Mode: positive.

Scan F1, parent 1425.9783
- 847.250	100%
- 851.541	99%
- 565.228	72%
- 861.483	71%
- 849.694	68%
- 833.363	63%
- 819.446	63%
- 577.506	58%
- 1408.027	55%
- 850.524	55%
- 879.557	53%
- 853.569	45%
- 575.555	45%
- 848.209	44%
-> Ion formula probably C77H144NaO17P2+. A better scan would help confirm this. Some main peaks are unassigned, so the spectrum may be mixed. RT 24.7 min.

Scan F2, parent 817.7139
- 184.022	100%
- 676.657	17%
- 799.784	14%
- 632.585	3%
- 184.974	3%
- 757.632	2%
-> Ion formula probably C47H98N2O6P+. This ion alone may not settle the call. RT 24.7 min.

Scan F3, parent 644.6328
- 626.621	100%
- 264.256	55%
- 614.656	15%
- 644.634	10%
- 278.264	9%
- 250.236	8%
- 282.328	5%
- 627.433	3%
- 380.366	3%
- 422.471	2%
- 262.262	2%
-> Ion formula probably C43H82NO2+. RT 24.8 min.
Peak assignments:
- 644.634: precursor
- 626.621: C43H80NO+ (H2O lost)

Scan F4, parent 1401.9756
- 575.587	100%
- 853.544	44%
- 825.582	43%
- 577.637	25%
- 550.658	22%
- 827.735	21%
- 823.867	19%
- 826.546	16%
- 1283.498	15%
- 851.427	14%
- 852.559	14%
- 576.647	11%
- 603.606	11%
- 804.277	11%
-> Ion formula probably C77H143O17P2+. This ion alone may not settle the call. Some main peaks are unassigned, so the spectrum may be mixed. RT 24.8 min.

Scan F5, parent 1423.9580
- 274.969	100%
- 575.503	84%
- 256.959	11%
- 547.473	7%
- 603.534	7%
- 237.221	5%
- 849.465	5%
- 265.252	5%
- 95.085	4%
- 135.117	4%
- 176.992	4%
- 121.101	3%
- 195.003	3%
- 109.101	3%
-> A weak lead: CL 68:4, C77H142O17P2, [M+Na]+. RT 24.8 min.
Peak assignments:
- 274.969: C3H10NaO9P2+
- 265.252: C18H33O+
- 256.959: C3H8NaO8P2+
- 237.221: C16H29O+
- 95.085: C7H11+

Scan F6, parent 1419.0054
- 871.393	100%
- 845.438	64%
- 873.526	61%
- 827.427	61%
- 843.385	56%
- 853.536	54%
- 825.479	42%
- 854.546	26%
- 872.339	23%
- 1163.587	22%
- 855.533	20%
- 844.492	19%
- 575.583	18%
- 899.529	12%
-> Ion formula probably C77H146NO17P2+. A better scan would help confirm this. Some main peaks are unassigned, so the spectrum may be mixed. RT 24.9 min.

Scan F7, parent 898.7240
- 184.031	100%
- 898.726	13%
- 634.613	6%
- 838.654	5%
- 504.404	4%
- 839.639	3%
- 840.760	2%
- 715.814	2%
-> Ion C52H101NO8P+, likely [M+H]+ of C52H100NO8P; structure open. A better scan would help confirm this. RT 24.9 min.
Peak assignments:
- 898.726: precursor
- 634.613: C41H80NO3+

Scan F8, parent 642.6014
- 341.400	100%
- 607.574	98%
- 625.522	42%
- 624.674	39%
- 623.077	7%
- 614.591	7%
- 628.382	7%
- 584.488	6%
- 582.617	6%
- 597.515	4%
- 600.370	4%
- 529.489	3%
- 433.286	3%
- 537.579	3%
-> Ion formula probably C39H80NO5+. Some main peaks are unassigned, so the spectrum may be mixed. RT 25.0 min.

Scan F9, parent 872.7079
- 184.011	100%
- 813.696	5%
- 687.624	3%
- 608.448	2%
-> Ion formula C50H99NO8P+; adduct and structure open. A better scan would help confirm this. Some main peaks are unassigned, so the spectrum may be mixed. RT 25.0 min.

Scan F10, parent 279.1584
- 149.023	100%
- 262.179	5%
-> Ion C16H23O4+, likely [M+H]+ of C16H22O4; structure open. Class: Benzene and substituted derivatives. RT 25.0 min.
Chance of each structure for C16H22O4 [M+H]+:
- Dibutyl phthalate, CCCCOC(=O)c1ccccc1C(=O)OCCCC, p=29%
- Diisobutyl phthalate, CC(C)COC(=O)c1ccccc1C(=O)OCC(C)C, p=7%
- Octyl hydrogen phthalate, CCCCCCCCOC(=O)c1ccccc1C(=O)O, p=5%
- something else, p=59%
Peak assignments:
- 149.023: C8H5O3+

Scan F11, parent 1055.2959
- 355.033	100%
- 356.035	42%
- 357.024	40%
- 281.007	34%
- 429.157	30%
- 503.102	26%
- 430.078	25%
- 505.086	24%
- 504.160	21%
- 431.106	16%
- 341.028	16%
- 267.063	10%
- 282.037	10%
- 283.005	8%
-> Reads as siloxane background ion. A better scan would help confirm this. RT 25.1 min.

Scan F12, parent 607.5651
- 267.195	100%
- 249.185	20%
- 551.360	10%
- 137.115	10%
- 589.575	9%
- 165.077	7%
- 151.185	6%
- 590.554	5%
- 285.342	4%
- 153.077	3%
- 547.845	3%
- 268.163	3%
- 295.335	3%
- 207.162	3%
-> Ion formula C39H75O4+; adduct and structure open. Class: Glycerolipids. A better scan would help confirm this. RT 25.1 min.
Peak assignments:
- 267.195: C16H27O3+
- 249.185: C16H25O2+

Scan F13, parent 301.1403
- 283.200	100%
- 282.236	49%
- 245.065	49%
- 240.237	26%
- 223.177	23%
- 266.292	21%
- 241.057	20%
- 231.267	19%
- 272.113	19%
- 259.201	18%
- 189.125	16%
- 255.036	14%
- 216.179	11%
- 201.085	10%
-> Ion formula probably C16H22NaO4+. A better scan would help confirm this. RT 25.2 min.

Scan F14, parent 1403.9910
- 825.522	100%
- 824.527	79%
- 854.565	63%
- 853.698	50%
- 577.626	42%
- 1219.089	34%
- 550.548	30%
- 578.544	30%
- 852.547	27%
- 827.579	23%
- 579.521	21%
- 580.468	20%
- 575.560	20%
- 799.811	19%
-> Ion formula probably C77H145O17P2+. This ion alone may not settle the call. Some main peaks are unassigned, so the spectrum may be mixed. RT 25.3 min.

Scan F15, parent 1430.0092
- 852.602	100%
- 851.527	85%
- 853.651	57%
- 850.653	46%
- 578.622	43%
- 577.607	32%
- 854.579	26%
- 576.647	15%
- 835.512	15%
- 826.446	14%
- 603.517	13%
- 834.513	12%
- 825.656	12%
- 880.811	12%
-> Ion formula probably C79H147O17P2+. This ion alone may not settle the call. Some main peaks are unassigned, so the spectrum may be mixed. RT 25.3 min.

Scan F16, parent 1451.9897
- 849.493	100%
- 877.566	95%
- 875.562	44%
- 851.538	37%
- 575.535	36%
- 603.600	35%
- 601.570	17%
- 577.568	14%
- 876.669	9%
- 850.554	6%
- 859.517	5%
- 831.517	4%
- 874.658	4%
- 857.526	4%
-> Ion formula probably C79H146NaO17P2+. A better scan would help confirm this. Some main peaks are unassigned, so the spectrum may be mixed. RT 25.4 min.

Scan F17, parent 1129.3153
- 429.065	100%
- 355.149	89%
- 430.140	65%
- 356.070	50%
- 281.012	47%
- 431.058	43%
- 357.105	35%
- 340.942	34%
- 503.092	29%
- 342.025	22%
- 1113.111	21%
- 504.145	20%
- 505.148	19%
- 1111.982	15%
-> Reads as siloxane background ion. A better scan would help confirm this. RT 25.5 min.

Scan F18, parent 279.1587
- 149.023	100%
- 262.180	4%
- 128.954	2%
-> Ion C16H23O4+, likely [M+H]+ of C16H22O4; structure open. Class: Benzene and substituted derivatives. RT 25.5 min.
Chance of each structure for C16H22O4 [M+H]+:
- Dibutyl phthalate, CCCCOC(=O)c1ccccc1C(=O)OCCCC, p=30%
- Diisobutyl phthalate, CC(C)COC(=O)c1ccccc1C(=O)OCC(C)C, p=11%
- MEHP, CCCCC(CC)COC(=O)c1ccccc1C(=O)O, p=7%
- Octyl hydrogen phthalate, CCCCCCCCOC(=O)c1ccccc1C(=O)O, p=5%
- something else, p=47%
Peak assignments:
- 149.023: C8H5O3+

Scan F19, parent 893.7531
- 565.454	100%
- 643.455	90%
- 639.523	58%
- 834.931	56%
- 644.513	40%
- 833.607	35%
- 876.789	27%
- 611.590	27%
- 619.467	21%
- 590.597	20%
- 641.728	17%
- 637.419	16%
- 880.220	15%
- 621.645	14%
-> Ion formula C53H101N2O8+; adduct and structure open. This ion alone may not settle the call. RT 25.6 min.

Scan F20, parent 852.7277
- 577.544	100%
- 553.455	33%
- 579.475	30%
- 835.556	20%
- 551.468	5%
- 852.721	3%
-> Ion formula C51H98NO8+; adduct and structure open. Class: Glycerolipids. A better scan would help confirm this. RT 25.6 min.
Peak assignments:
- 852.721: precursor
- 551.468: C34H63O5+

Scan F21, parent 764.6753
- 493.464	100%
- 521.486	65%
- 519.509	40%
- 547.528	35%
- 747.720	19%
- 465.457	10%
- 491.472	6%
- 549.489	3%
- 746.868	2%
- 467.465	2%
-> Ion formula C47H90NO6+; adduct and structure open. A better scan would help confirm this. RT 25.9 min.

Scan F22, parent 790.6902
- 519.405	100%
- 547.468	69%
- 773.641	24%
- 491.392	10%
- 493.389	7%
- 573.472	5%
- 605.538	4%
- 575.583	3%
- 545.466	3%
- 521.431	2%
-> Ion C49H92NO6+, likely [M+NH4]+ of C49H88O6; structure open. RT 25.9 min.

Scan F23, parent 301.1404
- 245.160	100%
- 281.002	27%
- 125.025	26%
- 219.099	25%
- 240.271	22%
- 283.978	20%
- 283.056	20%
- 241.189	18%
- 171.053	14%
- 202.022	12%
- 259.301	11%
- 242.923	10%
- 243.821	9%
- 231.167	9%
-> Ion formula probably C16H22NaO4+. A better scan would help confirm this. RT 25.9 min.

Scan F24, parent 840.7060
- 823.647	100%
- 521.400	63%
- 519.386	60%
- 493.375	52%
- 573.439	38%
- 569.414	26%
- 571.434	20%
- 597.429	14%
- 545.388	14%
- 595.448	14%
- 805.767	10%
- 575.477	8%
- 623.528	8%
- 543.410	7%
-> Ion formula probably C53H94NO6+. Some main peaks are unassigned, so the spectrum may be mixed. RT 26.0 min.

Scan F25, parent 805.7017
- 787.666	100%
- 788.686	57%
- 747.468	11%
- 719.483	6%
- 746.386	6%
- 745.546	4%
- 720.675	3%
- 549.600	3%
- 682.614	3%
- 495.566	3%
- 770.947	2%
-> Ion formula probably C49H93N2O6+. This ion alone may not settle the call. RT 26.0 min.
Peak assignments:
- 787.666: C49H89NO6+•

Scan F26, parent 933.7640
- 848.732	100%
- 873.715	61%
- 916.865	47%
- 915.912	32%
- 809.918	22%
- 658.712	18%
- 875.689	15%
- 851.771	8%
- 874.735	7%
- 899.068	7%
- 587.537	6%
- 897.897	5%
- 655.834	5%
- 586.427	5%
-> Ion formula probably C59H101N2O6+. This ion alone may not settle the call. RT 26.2 min.

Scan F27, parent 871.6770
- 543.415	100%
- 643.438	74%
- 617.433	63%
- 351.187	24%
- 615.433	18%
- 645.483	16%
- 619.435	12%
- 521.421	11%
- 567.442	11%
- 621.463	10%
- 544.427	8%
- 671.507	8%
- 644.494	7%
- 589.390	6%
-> Ion formula C55H92NaO6+; adduct and structure open. A better scan would help confirm this. RT 26.2 min.

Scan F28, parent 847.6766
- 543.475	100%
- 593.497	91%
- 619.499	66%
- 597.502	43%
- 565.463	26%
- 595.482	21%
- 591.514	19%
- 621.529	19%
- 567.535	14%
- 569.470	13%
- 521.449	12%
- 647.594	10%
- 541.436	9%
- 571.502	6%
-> Ion formula C53H92NaO6+; adduct and structure open. This ion alone may not settle the call. RT 26.4 min.

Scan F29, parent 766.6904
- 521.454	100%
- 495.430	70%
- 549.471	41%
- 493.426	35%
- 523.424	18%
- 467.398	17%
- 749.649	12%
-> Ion C47H92NO6+, likely [M+NH4]+ of C47H88O6; structure open. Class: Glycerolipids. RT 26.5 min.
Peak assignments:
- 523.424: C31H57NO5+•
- 521.454: C33H61O4+
- 493.426: C31H57O4+

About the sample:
Organism: Homo sapiens
Mass spectrometer: LTQ Orbitrap Velos
This injection: material: cultured cells (lipid extract); strain: Huh7 cell line; treatment: Zika virus infection; method: positive ion mode lipidomics, LC-MS/MS; time: 24 h post infection
Project: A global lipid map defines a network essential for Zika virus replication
Tags: lipidomics, Zika virus
Repository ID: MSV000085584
